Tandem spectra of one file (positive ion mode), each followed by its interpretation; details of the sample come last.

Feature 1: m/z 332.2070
data = [(85.1013, 28, "C6H13+"), (95.0856, 25, "C7H11+"), (111.0441, 24, "C6H7O2+"), (113.0961, 32, "C7H13O+"), (114.0995, 19), (115.0754, 29, "C6H11O2+"), (129.0547, 25), (201.1122, 100, "C10H17O4+ (C6H13NO2 lost)"), (278.2198, 56), (296.2304, 78)]
Interpretation: Composition C16H30NO6+; not identified further. A better scan would help confirm this. Estimated probability 0.96. It comes off at 9.2 min.

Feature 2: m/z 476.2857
data = [(95.0856, 21, "C7H11+"), (101.0598, 4, "C5H9O2+"), (111.0441, 8, "C6H7O2+"), (113.0962, 100, "C7H13O+"), (129.0547, 10), (147.0653, 7, "C6H11O4+"), (201.1122, 21, "C10H17O4+")]
Interpretation: Ion C23H42NO9+, likely [M+NH4]+ of C23H38O9; structure open. Estimated probability 0.77. It comes off at 9.3 min.

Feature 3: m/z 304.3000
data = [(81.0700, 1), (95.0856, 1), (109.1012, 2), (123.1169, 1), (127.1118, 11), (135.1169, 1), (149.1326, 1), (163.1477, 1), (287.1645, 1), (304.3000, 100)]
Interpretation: Best ion formula, uncertain: C21H38N+. A better scan would help confirm this. It comes off at 9.3 min.

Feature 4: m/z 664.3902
data = [(101.0598, 15, "C5H9O2+"), (111.0441, 36, "C6H7O2+"), (129.0546, 44), (147.0652, 27, "C6H11O4+"), (183.1016, 21, "C10H15O3+"), (201.1122, 100, "C10H17O4+"), (255.1592, 6, "C14H23O4+"), (329.1596, 19, "C16H25O7+"), (401.2172, 33, "C20H33O8+"), (529.2643, 8)]
Interpretation: Ion C32H58NO13+, likely [M+NH4]+ of C32H54O13; structure open. Estimated probability 0.71. It comes off at 9.3 min.

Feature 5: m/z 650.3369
data = [(83.0493, 4, "C5H7O+"), (101.0598, 20, "C5H9O2+"), (111.0441, 43, "C6H7O2+"), (129.0547, 52), (147.0653, 31, "C6H11O4+"), (183.1017, 20, "C10H15O3+"), (201.1122, 100, "C10H17O4+"), (329.1597, 15, "C16H25O7+"), (401.2174, 20, "C20H33O8+"), (529.2641, 5, "C26H41O11+ (C4H11NO3 lost)")]
Interpretation: Best ion formula, uncertain: C30H52NO14+. Estimated probability 0.62. It comes off at 9.3 min.
Structure candidates for C30H48O14 [M+NH4]+, most likely first: O=C(O)CCCCC(=O)OCCCCOC(=O)CCCCC(=O)OCCCCOC(=O)CCCCC(=O)OCCCC(=O)O (in silico), p=0.14; not listed, p=0.86

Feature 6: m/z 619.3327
data = [(83.0493, 7, "C5H7O+"), (101.0598, 31, "C5H9O2+"), (111.0441, 75, "C6H7O2+"), (129.0547, 66), (147.0652, 20, "C6H11O4+"), (183.1017, 29, "C10H15O3+"), (201.1122, 100, "C10H17O4+"), (255.1593, 6, "C14H23O4+"), (329.1598, 10, "C16H25O7+"), (401.2174, 11, "C20H33O8+")]
Interpretation: Ion C30H51O13+, likely [M+H]+ of C30H50O13; structure open. Estimated probability 0.87. It comes off at 9.4 min.
Structure candidates for C30H50O13 [M+H]+, most likely first: O=C(O)CCCCC(=O)OCCCCOC(=O)CCCCC(=O)OCCCCOC(=O)CCCCC(=O)OCCCCO (in silico), p=0.17; not listed, p=0.83

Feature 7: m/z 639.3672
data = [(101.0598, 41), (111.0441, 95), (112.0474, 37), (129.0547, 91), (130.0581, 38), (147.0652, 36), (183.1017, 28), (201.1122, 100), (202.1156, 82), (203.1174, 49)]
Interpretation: Low-mass fragments fit 147.0652 C6H11O4+, 111.0441 C6H7O2+, 101.0598 C5H9O2+. It comes off at 9.4 min.

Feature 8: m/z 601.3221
data = [(83.0493, 8, "C5H7O+"), (101.0598, 32, "C5H9O2+"), (111.0441, 71, "C6H7O2+"), (129.0547, 73), (147.0653, 38, "C6H11O4+"), (183.1017, 42, "C10H15O3+"), (201.1122, 100, "C10H17O4+"), (255.1593, 14, "C14H23O4+"), (329.1598, 7, "C16H25O7+"), (401.2173, 10, "C20H33O8+")]
Interpretation: [M+H]+ of C30H48O12; probably (AA-BD)3 cyclic, O=C1CCCCC(=O)OCCCCOC(=O)CCCCC(=O)OCCCCOC(=O)CCCCC(=O)OCCCCO1 or a near isomer. Likely class: Carboxylic acids and derivatives. Estimated probability 0.77. It comes off at 9.4 min.
Structure candidates for C30H48O12 [M+H]+, most likely first: (AA-BD)3 cyclic, O=C1CCCCC(=O)OCCCCOC(=O)CCCCC(=O)OCCCCOC(=O)CCCCC(=O)OCCCCO1, p=0.46; not listed, p=0.54

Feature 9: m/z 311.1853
data = [(111.0440, 5, "C6H7O2+"), (153.0547, 9, "C8H9O3+ (C9H18O2 lost)"), (181.0495, 5, "C9H9O4+ (C8H18O lost)"), (191.1067, 4, "C12H15O2+ (C5H12O3 lost)"), (209.1172, 100, "C12H17O3+ (C5H10O2 lost)"), (237.1122, 84, "C13H17O4+ (C4H10O lost)"), (255.1227, 15, "C13H19O5+ (C4H8 lost)"), (293.1749, 7, "C17H25O4+ (H2O lost)"), (311.1844, 5, "C17H27O5+ (precursor)")]
Interpretation: Ion C17H27O5+, likely [M+H]+ of C17H26O5; structure open. Estimated probability 0.83. It comes off at 9.4 min.

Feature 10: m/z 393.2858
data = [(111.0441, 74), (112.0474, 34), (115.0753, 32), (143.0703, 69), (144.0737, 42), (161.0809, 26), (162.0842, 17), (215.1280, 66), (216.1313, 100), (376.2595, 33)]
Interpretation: Best ion formula, uncertain: C21H37N4O3+. A better scan would help confirm this. It comes off at 9.5 min.

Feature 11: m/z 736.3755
data = [(101.0599, 19, "C5H9O2+"), (111.0442, 43, "C6H7O2+"), (129.0547, 42), (147.0653, 20, "C6H11O4+"), (155.0704, 30, "C8H11O3+"), (173.0811, 100, "C8H13O4+"), (183.1018, 17, "C10H15O3+"), (201.1123, 67, "C10H17O4+"), (373.1862, 31, "C18H29O8+"), (573.2909, 17, "C28H45O12+ (C6H13NO4 lost)")]
Interpretation: Ion C34H58NO16+, likely [M+NH4]+ of C34H54O16; structure open. Likely class: Carboxylic acids and derivatives. Estimated probability 0.90. It comes off at 9.6 min.

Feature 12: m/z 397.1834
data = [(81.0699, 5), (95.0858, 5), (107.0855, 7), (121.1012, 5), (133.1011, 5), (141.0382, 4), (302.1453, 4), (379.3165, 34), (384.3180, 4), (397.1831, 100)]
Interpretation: Composition C18H30NaO8+; not identified further. Another ion of the same compound would help confirm this. It comes off at 9.6 min.

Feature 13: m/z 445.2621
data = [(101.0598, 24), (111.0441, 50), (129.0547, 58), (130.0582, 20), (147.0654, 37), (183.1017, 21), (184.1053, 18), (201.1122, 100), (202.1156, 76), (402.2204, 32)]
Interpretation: Low-mass fragments fit 147.0654 C6H11O4+, 111.0441 C6H7O2+, 101.0598 C5H9O2+. It comes off at 9.6 min.

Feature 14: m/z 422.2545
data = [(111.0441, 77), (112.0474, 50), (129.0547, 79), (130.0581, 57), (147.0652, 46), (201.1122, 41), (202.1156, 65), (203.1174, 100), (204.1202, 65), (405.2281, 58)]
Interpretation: Precursor loses NH3 to 405.2281. Low-mass fragments fit 147.0652 C6H11O4+, 111.0441 C6H7O2+. It comes off at 9.6 min.

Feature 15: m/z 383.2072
data = [(83.0493, 15, "C5H7O+"), (101.0598, 30, "C5H9O2+"), (111.0442, 100, "C6H7O2+"), (119.0856, 19, "C9H11+"), (129.0547, 90), (147.0653, 20, "C6H11O4+"), (165.0912, 14, "C10H13O2+"), (183.1017, 89, "C10H15O3+"), (201.1123, 23, "C10H17O4+ (C10H14O3 lost)"), (255.1593, 63, "C14H23O4+ (C6H8O3 lost)")]
Interpretation: Best ion formula, uncertain: C20H31O7+. Estimated probability 0.84. It comes off at 9.6 min.

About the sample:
Source given for the study: environmental samples
Acquired on: Q Exactive
Study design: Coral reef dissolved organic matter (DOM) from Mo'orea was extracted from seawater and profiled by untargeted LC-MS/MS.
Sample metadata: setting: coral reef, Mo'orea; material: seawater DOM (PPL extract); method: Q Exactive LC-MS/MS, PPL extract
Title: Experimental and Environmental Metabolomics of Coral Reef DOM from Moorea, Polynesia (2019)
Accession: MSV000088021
